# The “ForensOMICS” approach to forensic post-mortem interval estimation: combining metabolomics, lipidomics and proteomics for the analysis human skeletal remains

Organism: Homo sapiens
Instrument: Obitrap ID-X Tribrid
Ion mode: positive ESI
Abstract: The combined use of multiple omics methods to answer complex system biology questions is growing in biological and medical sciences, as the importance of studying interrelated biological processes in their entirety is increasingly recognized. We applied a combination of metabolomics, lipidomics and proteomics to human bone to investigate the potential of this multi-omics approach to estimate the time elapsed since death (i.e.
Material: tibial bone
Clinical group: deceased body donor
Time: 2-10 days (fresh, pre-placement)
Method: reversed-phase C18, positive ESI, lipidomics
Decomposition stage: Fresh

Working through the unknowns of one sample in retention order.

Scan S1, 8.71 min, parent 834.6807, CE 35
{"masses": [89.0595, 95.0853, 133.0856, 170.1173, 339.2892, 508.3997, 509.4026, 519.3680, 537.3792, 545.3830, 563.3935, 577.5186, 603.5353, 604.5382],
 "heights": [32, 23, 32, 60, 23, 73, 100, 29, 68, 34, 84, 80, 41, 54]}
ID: By mass alone: 170.1173 C9H16NO2+, 133.0856 C6H13O3+, 89.0595 C4H9O2+. Possible markers: 133.0856 (polyethylene glycol unit), 89.0595 (polyethylene glycol unit). Formula: undetermined. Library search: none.

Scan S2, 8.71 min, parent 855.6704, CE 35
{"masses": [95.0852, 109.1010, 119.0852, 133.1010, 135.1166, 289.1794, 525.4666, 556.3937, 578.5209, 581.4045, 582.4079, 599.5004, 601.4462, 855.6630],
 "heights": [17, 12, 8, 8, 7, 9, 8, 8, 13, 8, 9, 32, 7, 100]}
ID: By mass alone: 119.0852 C9H11+, 109.1010 C8H13+, 95.0852 C7H11+. Formula: undetermined. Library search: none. The spectrum may be mixed.

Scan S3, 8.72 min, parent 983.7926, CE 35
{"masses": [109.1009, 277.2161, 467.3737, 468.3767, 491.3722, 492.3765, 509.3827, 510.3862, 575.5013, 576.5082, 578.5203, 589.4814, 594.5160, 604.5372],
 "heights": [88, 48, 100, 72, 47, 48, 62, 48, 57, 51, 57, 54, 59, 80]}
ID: By mass alone: 109.1009 C8H13+. Formula: undetermined. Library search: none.

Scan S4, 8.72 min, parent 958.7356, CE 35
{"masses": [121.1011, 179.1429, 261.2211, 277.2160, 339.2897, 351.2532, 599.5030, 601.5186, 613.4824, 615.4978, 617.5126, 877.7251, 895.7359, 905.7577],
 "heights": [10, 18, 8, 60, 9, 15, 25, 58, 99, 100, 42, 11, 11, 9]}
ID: By mass alone: 121.1011 C9H13+. Formula: undetermined. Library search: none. The spectrum may be mixed.

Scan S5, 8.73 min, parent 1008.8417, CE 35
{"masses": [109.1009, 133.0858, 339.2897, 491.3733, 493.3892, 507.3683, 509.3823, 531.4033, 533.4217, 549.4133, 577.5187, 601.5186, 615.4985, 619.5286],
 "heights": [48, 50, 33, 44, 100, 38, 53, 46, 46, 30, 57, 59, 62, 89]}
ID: By mass alone: 133.0858 C6H13O3+, 109.1009 C8H13+. Possible markers: 133.0858 (polyethylene glycol unit). Formula: undetermined. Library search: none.

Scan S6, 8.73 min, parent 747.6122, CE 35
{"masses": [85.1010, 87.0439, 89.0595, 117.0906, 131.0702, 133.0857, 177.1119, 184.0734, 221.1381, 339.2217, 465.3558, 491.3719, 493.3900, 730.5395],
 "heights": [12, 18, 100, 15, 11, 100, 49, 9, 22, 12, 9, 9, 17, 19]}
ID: By mass alone: 133.0857 C6H13O3+, 89.0595 C4H9O2+, 87.0439 C4H7O2+. Possible markers: 133.0857 (polyethylene glycol unit), 89.0595 (polyethylene glycol unit). Formula: undetermined. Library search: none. The spectrum may be mixed.

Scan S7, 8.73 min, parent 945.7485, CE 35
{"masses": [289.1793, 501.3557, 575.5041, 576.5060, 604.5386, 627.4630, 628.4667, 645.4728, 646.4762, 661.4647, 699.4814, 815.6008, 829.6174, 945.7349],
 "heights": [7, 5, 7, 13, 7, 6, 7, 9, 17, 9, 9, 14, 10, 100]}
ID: Formula: undetermined. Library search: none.

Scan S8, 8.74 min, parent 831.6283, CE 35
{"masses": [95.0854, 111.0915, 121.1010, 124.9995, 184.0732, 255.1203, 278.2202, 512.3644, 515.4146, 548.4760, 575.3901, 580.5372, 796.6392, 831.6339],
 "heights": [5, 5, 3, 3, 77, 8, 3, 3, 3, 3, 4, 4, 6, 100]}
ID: By mass alone: 111.0915 C6H11N2+, 95.0854 C7H11+. Formula: undetermined. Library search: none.

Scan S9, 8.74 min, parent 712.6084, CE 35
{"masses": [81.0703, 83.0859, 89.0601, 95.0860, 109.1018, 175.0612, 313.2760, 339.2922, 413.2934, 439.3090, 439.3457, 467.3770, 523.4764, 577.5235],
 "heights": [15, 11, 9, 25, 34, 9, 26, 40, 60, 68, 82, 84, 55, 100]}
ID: The ion is C42H82NO7+. The spectrum may be mixed.

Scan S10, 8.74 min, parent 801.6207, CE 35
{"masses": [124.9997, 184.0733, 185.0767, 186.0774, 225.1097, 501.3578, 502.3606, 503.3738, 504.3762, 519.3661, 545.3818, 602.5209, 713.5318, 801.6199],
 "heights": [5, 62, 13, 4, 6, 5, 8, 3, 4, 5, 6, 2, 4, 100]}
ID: [M+H]+ of C45H86NO8P; a weak lead is CCCCCC=CCC=CCCCCCCCC(=O)OC(COC(=O)CCCCCCCCCCCCCCCCCCC)COP(=O)(O)OCCN(C)C or something close to it. Likely class: Glycerophospholipids. The selected precursor is its M+1 isotope peak. (p = 0.52)

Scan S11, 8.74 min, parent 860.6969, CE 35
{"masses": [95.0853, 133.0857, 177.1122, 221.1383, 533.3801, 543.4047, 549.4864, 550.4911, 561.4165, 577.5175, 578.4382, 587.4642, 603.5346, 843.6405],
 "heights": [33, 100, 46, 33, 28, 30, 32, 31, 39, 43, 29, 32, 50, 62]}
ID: Ion formula probably C52H94NO8+. (p = 0.54) The spectrum may be mixed.

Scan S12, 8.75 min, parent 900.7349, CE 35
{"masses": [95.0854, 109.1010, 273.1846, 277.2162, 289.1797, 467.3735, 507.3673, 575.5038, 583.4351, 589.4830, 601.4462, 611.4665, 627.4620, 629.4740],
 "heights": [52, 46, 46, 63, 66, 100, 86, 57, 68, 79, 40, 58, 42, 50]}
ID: By mass alone: 109.1010 C8H13+, 95.0854 C7H11+. Formula: undetermined. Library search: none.

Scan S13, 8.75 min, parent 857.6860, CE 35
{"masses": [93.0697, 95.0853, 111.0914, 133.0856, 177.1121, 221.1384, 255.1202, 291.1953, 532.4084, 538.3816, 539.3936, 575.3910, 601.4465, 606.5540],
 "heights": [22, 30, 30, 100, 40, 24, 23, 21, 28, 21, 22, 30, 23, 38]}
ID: By mass alone: 133.0856 C6H13O3+, 111.0914 C6H11N2+, 95.0853 C7H11+. Possible markers: 133.0856 (polyethylene glycol unit). Formula: undetermined. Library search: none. The spectrum may be mixed.

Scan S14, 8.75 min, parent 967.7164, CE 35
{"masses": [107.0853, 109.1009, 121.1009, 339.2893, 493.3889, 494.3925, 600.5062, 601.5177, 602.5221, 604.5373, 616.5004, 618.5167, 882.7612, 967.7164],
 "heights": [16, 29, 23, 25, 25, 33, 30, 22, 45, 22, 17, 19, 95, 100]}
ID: By mass alone: 121.1009 C9H13+, 109.1009 C8H13+, 107.0853 C8H11+. Formula: undetermined. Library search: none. The spectrum may be mixed.

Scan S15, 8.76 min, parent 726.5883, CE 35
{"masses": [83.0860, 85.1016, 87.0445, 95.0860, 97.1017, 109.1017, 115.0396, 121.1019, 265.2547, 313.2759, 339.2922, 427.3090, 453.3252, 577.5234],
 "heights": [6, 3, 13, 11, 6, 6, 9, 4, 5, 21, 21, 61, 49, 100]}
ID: By mass alone: 87.0445 C4H7O2+, 83.0860 C6H11+. Formula: undetermined. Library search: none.
